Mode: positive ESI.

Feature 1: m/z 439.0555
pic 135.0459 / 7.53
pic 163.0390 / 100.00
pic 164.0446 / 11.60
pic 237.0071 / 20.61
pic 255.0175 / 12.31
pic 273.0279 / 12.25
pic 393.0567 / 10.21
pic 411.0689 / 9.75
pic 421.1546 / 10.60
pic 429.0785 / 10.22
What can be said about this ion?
Probably not a sample metabolite as such: calcium adduct ion, CaC17H19O11+. Estimated probability 0.75. tR 72 s.

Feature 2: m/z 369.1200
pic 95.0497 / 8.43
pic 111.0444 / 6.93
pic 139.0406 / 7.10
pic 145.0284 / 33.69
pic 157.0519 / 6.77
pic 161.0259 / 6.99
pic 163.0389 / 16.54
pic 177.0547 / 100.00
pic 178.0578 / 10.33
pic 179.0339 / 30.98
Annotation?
[M+H]+ of C17H20O9; probably 3-O-Feruloylquinic acid, COc1cc(C=CC(=O)OC2CC(O)(C(=O)O)CC(O)C2O)ccc1O or a near isomer. Estimated probability 0.79. tR 60 s.
Ranked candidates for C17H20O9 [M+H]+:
  9% 4-Feruloylquinic acid, COc1cc(C=CC(=O)OC2C(O)CC(O)(C(=O)O)CC2O)ccc1O
  8% 3-O-Feruloylquinic acid, COc1cc(C=CC(=O)OC2CC(O)(C(=O)O)CC(O)C2O)ccc1O
  3% COc1ccc(C=CC(=O)OC2C(O)CC(O)(C(=O)O)CC2O)cc1O
  80% none of these
Fragment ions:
  179.0339 = C9H7O4+ (C8H14O5 lost)
  177.0547 = C10H9O3+ (C7H12O6 lost)
  163.0389 = C9H7O3+
  145.0284 = C9H5O2+
  111.0444 = C6H7O2+
  95.0497 = C6H7O+

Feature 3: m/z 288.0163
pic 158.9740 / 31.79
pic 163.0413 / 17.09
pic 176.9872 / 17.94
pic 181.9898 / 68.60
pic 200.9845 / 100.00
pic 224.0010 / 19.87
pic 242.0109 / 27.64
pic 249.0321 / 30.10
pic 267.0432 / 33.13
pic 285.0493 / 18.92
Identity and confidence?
Precursor loses CH2O2 to 242.0109, CH2O2 + H2O to 224.0010, C5H7NO3 to 158.9740. tR 63 s.

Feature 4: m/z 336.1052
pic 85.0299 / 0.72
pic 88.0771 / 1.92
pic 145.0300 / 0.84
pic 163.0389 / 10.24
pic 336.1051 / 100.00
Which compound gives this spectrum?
C14H19NNaO7+; most likely C14H19NO7 as [M+Na]+. No structure assigned. This ion alone may not settle the call. Estimated probability 0.85. tR 67 s.
Fragment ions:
  336.1051 = C14H19NNaO7+ (precursor)
  163.0389 = C9H7O3+ (C5H12NNaO4 lost)

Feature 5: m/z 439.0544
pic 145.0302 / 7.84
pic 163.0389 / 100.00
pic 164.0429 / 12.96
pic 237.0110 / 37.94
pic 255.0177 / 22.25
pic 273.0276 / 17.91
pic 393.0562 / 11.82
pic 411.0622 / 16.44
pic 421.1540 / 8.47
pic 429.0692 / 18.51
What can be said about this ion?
Probably not a sample metabolite as such: calcium adduct ion, CaC17H19O11+. Estimated probability 0.75. tR 59 s.

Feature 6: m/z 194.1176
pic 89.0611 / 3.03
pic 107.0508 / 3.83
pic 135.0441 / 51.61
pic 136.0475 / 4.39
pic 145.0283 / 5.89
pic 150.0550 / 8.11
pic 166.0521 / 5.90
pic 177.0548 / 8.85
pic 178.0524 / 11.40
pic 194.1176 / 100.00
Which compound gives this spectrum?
Ion formula probably C11H16NO2+. Estimated probability 0.52. tR 62 s.
Fragment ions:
  194.1176 = C11H16NO2+ (precursor)
  150.0550 = C8H8NO2+ (C3H8 lost)
  135.0441 = C8H7O2+ (C3H9N lost)

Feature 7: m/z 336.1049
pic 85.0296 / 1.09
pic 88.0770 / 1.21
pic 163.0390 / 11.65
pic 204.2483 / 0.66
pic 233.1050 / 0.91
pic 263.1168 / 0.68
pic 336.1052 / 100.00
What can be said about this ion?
C14H19NNaO7+; most likely C14H19NO7 as [M+Na]+. No structure assigned. This ion alone may not settle the call. Estimated probability 0.84. tR 60 s.
Fragment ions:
  336.1052 = C14H19NNaO7+ (precursor)
  163.0390 = C9H7O3+ (C5H12NNaO4 lost)

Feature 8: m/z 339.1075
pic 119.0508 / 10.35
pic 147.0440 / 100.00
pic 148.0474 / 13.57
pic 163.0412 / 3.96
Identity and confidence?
Tentatively 4-P-Coumaroylquinic acid, O=C(C=Cc1ccc(O)cc1)OC1C(O)CC(O)(C(=O)O)CC1O or a related isomer (C16H18O8, [M+H]+). This ion alone may not settle the call. Estimated probability 0.59. tR 66 s.
Fragment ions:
  147.0440 = C9H7O2+ (C7H12O6 lost)

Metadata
Species: Zea mays
Acquired on: Q-Exactive
Sample: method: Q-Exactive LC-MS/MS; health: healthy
Study: 3D-Maize I
